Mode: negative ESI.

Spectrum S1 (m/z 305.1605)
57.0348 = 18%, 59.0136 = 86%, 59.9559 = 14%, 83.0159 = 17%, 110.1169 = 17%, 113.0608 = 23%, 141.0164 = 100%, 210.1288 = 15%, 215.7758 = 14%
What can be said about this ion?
Composition C14H25O7-; not identified further. This ion alone may not settle the call. Much of the strong signal is not assigned to this ion. The spectrum may be mixed. It comes off at 18.9 min. CE 30.

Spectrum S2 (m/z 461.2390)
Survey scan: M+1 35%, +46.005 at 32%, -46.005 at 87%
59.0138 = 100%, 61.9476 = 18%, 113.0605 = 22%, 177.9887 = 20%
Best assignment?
Composition C22H37O10-; not identified further. A better scan would help confirm this. It comes off at 18.8 min. CE 30.
Fragment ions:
113.0605 C6H9O2-
59.0138 C2H3O2-

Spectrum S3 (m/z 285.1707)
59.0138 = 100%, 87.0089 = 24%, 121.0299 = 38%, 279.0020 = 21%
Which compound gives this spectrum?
Ion formula probably C15H25O5-. The spectrum may be mixed. It comes off at 18.9 min. CE 30.
Fragment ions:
121.0299 C7H5O2-
87.0089 C3H3O3-
59.0138 C2H3O2-

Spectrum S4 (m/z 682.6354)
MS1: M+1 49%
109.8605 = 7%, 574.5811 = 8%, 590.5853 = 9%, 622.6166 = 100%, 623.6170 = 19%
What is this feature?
Composition C42H84NO5-; not identified further. It comes off at 18.9 min. CE 30.

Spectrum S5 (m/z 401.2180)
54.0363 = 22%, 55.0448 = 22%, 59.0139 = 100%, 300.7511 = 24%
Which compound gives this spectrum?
Ion formula probably C20H33O8-. The spectrum may be mixed. It comes off at 18.9 min. CE 30.
Fragment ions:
59.0139 C2H3O2-

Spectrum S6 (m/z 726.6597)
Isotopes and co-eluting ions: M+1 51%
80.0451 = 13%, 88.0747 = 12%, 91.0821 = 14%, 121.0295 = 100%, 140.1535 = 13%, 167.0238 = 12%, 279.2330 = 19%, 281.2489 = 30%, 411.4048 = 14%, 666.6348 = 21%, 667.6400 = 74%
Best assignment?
Composition C44H88NO6-; not identified further. A better scan would help confirm this. It comes off at 18.9 min. CE 30.

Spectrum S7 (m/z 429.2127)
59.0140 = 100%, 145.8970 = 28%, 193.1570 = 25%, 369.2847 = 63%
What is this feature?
Ion formula probably C21H33O9-. A better scan would help confirm this. Much of the strong signal is not assigned to this ion. The spectrum may be mixed. It comes off at 18.9 min. CE 30.

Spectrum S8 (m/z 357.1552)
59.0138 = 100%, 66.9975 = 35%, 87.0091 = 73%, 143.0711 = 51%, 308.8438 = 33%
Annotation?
Ion formula probably C17H25O8-. The spectrum may be mixed. It comes off at 18.9 min. CE 30.
Fragment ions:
143.0711 C7H11O3-
87.0091 C3H3O3-
59.0138 C2H3O2-

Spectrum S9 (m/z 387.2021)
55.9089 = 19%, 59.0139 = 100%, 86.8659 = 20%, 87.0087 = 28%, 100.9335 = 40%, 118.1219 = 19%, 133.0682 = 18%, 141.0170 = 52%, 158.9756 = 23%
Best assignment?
Ion formula probably C19H31O8-. A better scan would help confirm this. Much of the strong signal is not assigned to this ion. The spectrum may be mixed. It comes off at 18.9 min. CE 30.

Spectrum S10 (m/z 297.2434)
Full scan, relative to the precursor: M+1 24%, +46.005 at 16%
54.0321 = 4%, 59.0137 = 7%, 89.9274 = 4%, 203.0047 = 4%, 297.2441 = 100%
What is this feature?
Ion formula probably C18H33O3-. It comes off at 18.8 min. CE 30.

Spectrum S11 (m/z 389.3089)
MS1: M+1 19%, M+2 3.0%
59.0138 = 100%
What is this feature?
Ion formula probably C22H45O3S-. A better scan would help confirm this. It comes off at 18.9 min. CE 30.
Fragment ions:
59.0138 C2H3O2-

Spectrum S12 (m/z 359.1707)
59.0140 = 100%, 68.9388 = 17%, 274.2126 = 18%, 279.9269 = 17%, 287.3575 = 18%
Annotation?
Ion formula probably C17H27O8-. The spectrum may be mixed. It comes off at 18.9 min. CE 30.
Fragment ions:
59.0140 C2H3O2-

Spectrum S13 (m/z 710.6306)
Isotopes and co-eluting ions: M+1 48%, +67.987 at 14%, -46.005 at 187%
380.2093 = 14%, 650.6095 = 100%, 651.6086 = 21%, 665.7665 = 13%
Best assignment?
Ion formula probably C43H84NO6-. It comes off at 18.9 min. CE 30.
Fragment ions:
650.6095 C41H80NO4- (loss of C2H4O2)

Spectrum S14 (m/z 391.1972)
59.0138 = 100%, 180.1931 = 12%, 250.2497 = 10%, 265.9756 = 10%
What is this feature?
Ion formula probably C18H31O9-. The spectrum may be mixed. It comes off at 18.9 min. CE 30.
Fragment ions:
59.0138 C2H3O2-

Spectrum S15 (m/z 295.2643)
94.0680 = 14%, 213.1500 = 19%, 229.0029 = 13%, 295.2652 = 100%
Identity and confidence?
Ion formula probably C19H35O2-. A better scan would help confirm this. The spectrum may be mixed. It comes off at 18.8 min. CE 30.

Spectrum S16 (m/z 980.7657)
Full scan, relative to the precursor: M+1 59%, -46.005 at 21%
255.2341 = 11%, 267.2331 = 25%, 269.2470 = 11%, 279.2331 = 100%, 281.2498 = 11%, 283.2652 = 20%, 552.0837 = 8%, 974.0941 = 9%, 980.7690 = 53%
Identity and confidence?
Ion formula probably C57H107NO9P-. It comes off at 18.9 min. CE 30.
Fragment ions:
980.7690 precursor
283.2652 C18H35O2-
279.2331 C18H31O2-
267.2331 C17H31O2-

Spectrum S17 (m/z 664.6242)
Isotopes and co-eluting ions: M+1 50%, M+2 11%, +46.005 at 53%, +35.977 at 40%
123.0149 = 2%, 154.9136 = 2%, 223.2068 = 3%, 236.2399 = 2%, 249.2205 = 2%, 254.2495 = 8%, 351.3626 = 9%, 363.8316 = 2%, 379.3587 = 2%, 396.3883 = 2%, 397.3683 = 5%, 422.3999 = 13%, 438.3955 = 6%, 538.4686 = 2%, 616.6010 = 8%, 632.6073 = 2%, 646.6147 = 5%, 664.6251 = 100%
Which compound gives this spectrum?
C42H82NO4-; most likely C42H83NO4 as [M-H]-. No structure assigned. It comes off at 18.8 min. CE 30.
Fragment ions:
664.6251 precursor
646.6147 C42H80NO3- (loss of H2O)
438.3955 C27H52NO3-
422.3999 C27H52NO2-
397.3683 C25H49O3-
379.3587 C25H47O2-
351.3626 C24H47O-
254.2495 C16H32NO-
223.2068 C15H27O-

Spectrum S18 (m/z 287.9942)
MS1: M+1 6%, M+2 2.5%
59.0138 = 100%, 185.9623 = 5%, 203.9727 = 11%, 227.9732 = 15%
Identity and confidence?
Losses from the precursor: C2H4O2 to 227.9732. Tentative formulas, best first: C8H8N3O5P2- (score 0.60, explains 95%). The first would be C8H9N3O5P2 as [M-H]-. Assuming C8H8N3O5P2-: peaks explained: 227.9732 C6H4N3O3P2-, 203.9727 C4H4N3O3P2-, 59.0138 C2H3O2-. It comes off at 18.9 min. CE 30.

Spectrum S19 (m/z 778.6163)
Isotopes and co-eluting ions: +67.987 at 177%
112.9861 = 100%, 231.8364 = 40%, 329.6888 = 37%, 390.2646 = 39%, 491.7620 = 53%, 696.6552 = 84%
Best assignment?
Composition C44H83F3NO6-; not identified further. This ion alone may not settle the call. Much of the strong signal is not assigned to this ion. It comes off at 18.8 min. CE 30.

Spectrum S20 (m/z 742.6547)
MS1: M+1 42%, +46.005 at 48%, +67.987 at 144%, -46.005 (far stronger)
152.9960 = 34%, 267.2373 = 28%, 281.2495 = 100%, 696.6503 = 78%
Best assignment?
Ion formula probably C44H88NO7-. It comes off at 18.8 min. CE 30.
Fragment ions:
696.6503 C43H86NO5- (loss of CH2O2)
281.2495 C18H33O2-

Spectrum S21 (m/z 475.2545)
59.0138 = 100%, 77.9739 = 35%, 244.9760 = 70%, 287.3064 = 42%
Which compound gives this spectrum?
Ion formula probably C23H39O10-. A better scan would help confirm this. Much of the strong signal is not assigned to this ion. The spectrum may be mixed. It comes off at 18.9 min. CE 30.

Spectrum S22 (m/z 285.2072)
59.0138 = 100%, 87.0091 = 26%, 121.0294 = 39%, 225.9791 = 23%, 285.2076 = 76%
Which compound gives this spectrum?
Ion formula probably C16H29O4-. The spectrum may be mixed. It comes off at 18.9 min. CE 30.
Fragment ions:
285.2076 precursor
121.0294 C7H5O2-
87.0091 C3H3O3-
59.0138 C2H3O2-

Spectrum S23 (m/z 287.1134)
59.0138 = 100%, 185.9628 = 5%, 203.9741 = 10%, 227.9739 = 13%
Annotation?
Tentative formulas, best first: C13H19O7- (score 0.49, explains 42%). The spectrum may be mixed. It comes off at 18.8 min. CE 30.

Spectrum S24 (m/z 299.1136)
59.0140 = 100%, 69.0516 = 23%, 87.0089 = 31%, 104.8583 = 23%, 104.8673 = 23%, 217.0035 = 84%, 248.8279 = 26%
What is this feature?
Ion formula probably C14H19O7-. A better scan would help confirm this. The spectrum may be mixed. It comes off at 18.9 min. CE 30.

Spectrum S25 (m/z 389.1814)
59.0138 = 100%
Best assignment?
Ion formula probably C18H29O9-. The spectrum may be mixed. It comes off at 18.9 min. CE 30.
Fragment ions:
59.0138 C2H3O2-

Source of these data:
Organism or sample type: Caenorhabditis elegans
Acquired on: Thermo Orbitrap ID-X Tribrid
Material: whole worms (day 1 adults)
Genotype: wild type
Time: day 1 adult
Method: negative mode lipidomics, C18
Medium: NGM plates with OP50, 51 mM NaCl
Sample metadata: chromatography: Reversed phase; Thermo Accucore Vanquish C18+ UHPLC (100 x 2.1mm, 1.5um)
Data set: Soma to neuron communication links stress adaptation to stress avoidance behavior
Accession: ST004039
